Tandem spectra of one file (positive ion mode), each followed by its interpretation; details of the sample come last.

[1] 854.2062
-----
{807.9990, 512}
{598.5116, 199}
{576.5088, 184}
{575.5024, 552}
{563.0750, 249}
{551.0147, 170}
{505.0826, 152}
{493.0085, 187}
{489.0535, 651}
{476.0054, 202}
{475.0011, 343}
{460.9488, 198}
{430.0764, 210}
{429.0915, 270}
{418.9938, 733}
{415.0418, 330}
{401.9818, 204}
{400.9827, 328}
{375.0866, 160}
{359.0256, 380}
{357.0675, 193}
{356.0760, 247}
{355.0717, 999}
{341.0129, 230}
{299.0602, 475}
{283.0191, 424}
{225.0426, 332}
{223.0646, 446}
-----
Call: Likely siloxane background ion. A better scan would help confirm this. tR 8.9 min.

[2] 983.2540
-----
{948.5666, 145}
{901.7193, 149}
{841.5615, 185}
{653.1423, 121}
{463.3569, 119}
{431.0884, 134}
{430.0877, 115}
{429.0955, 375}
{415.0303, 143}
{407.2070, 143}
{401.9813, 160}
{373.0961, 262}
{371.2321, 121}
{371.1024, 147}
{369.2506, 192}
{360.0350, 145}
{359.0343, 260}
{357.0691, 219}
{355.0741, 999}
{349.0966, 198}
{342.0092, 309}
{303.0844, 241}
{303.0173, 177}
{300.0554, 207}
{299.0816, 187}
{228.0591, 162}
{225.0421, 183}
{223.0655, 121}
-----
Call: Likely siloxane background ion. A better scan would help confirm this. tR 11.6 min.

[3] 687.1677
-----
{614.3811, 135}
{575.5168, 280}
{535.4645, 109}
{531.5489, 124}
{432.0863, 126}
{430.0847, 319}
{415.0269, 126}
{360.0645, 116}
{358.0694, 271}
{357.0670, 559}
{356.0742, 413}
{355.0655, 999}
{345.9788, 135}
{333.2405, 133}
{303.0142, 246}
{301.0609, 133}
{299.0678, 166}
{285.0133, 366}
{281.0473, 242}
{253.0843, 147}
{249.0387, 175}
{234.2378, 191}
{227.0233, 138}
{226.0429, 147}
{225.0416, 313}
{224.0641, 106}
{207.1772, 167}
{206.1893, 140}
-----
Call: Best ion formula, uncertain: C34H32NaO14+. tR 8.8 min.
Peaks: 249.0387: C12H9O6+; 253.0843: C14H14NaO3+; 281.0473: C7H14NaO10+; 299.0678: C18H12NaO3+; 355.0655: C15H15O10+; 356.0742: C15H16O10+•; 360.0645: C12H17NaO11+•; 415.0269: C17H12NaO11+; 430.0847: C19H19NaO10+•; 432.0863: C15H21NaO13+•

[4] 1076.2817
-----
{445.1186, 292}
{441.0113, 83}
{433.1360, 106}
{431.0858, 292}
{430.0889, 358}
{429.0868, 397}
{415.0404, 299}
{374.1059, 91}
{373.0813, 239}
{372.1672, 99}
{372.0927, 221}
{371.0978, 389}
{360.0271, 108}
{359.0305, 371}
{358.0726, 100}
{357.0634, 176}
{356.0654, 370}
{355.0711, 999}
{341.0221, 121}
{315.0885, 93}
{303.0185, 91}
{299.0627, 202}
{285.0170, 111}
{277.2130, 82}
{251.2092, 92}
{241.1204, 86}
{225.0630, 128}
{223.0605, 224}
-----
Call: Likely siloxane background ion. tR 10.7 min.

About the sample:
Mass spectrometer: maXis
Method: C18 reversed phase, ESI, maXis Q-TOF
Run type: blank
Study: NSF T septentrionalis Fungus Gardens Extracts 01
